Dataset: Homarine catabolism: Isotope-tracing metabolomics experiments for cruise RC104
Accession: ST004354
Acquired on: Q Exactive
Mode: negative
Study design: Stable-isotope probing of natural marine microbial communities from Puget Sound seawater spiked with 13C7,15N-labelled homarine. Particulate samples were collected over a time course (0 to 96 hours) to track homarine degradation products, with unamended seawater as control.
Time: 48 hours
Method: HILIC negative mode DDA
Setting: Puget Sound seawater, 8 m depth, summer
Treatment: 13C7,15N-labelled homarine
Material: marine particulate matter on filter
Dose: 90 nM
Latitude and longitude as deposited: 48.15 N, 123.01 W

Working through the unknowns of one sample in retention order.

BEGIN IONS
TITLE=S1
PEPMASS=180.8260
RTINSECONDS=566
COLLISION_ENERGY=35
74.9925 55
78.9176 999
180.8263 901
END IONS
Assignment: Reads as inorganic or metal-containing ion.

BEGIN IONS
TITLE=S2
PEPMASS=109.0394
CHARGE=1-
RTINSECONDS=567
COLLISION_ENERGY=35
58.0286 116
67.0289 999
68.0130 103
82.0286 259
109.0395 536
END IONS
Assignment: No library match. No confident formula. Neutral losses: HCN to 82.0286, C2H2O to 67.0289.

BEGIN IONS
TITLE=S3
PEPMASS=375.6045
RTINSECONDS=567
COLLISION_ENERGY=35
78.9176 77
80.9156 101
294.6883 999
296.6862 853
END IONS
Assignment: Reads as inorganic or metal-containing ion.

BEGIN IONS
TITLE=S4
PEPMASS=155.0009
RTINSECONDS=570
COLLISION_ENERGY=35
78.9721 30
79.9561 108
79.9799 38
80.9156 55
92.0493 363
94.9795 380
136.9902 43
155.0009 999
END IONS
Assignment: Reads as inorganic or metal-containing ion.

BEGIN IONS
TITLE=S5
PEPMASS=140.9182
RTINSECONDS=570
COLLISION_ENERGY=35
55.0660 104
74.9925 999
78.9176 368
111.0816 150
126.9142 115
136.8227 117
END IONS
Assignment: Reads as inorganic or metal-containing ion. This scan alone may not settle the call.

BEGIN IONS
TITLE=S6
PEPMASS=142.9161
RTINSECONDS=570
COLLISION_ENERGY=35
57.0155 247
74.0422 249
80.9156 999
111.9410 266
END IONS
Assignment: Reads as inorganic or metal-containing ion.

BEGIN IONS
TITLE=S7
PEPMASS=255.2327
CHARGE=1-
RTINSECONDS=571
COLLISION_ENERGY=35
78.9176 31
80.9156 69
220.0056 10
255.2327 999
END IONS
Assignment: Ion formula C16H31O2-; adduct and structure open.

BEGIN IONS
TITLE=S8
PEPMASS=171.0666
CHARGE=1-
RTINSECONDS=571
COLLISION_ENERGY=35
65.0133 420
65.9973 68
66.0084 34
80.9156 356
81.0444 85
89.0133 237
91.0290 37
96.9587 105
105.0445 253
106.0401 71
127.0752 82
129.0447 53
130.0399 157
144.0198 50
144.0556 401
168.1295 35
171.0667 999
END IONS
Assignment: Tentative composition C9H7N4-. This spectrum alone may not be enough to confirm it.

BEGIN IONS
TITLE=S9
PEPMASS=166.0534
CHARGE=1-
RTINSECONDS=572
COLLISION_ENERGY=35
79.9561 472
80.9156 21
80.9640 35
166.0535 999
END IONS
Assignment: Reads as inorganic or metal-containing ion. This scan alone may not settle the call.

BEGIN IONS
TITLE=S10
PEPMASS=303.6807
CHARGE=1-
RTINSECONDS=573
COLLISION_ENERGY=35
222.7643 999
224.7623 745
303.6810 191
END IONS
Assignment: Reads as inorganic or metal-containing ion.

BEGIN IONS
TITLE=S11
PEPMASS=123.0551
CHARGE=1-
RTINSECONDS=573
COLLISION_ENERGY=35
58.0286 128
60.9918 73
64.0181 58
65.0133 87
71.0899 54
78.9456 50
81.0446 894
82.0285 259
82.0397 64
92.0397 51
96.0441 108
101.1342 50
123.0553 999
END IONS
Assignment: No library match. No confident formula. Neutral losses: HCN to 96.0441, C2H2O to 81.0446.

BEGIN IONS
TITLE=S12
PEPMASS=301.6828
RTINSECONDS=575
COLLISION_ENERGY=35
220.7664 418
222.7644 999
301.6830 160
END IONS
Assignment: Reads as inorganic or metal-containing ion.

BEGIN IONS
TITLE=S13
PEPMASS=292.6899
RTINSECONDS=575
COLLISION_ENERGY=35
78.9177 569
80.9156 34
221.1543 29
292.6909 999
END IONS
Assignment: Reads as inorganic or metal-containing ion.

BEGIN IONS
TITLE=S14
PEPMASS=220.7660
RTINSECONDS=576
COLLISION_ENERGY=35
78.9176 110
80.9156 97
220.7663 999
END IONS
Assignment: Reads as inorganic or metal-containing ion.

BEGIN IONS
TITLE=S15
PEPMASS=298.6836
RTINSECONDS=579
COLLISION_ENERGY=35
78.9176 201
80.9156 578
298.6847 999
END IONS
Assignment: Reads as inorganic or metal-containing ion.
